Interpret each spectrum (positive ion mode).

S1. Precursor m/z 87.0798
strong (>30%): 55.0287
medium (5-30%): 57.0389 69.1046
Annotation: Ion formula probably C5H11O+. This scan alone may not settle the call. Some main peaks are unassigned, so the spectrum may be mixed. Eluted at 13.5 min.

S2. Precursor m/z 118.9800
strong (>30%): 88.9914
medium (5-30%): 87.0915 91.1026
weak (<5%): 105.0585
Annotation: Likely inorganic or metal-containing ion. This scan alone may not settle the call. Eluted at 13.5 min.

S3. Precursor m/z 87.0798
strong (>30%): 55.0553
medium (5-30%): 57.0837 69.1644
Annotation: C5H11O+; most likely C5H10O as [M+H]+. No structure assigned. Class: Organooxygen compounds. This scan alone may not settle the call. Eluted at 13.6 min.
Candidates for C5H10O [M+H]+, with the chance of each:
- Isovaleraldehyde, CC(C)CC=O (0.14)
- 2-methylbutanal, CCC(C)C=O (0.07)
- 2-methyl-3-buten-2-ol, C=CC(C)(C)O (0.05)
- 2-penten-1-ol, CCC=CCO (0.03)
- something else (0.71)

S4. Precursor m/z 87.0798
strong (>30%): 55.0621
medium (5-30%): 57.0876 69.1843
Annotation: Ion formula C5H11O+; adduct and structure open. This scan alone may not settle the call. Some main peaks are unassigned, so the spectrum may be mixed. Eluted at 13.6 min.

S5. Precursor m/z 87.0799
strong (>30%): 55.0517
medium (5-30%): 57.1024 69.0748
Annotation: Ion formula C5H11O+; adduct and structure open. This scan alone may not settle the call. Some main peaks are unassigned, so the spectrum may be mixed. Eluted at 13.6 min.

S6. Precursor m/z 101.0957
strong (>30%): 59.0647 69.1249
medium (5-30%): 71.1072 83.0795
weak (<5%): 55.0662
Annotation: Ion formula C6H13O+; adduct and structure open. This scan alone may not settle the call. Some main peaks are unassigned, so the spectrum may be mixed. Eluted at 13.7 min.

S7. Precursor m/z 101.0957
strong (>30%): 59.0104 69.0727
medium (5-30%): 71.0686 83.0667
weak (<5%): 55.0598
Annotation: Ion formula probably C6H13O+. This scan alone may not settle the call. Some main peaks are unassigned, so the spectrum may be mixed. Eluted at 13.7 min.

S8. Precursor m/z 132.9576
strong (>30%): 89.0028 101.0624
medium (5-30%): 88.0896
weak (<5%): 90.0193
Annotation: Likely inorganic or metal-containing ion. This scan alone may not settle the call. Eluted at 13.7 min.

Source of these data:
Organism: Homo sapiens
Mass spectrometer: LTQ Orbitrap Velos (Thermo Scientific)
Sample: material: maternal plasma
Study: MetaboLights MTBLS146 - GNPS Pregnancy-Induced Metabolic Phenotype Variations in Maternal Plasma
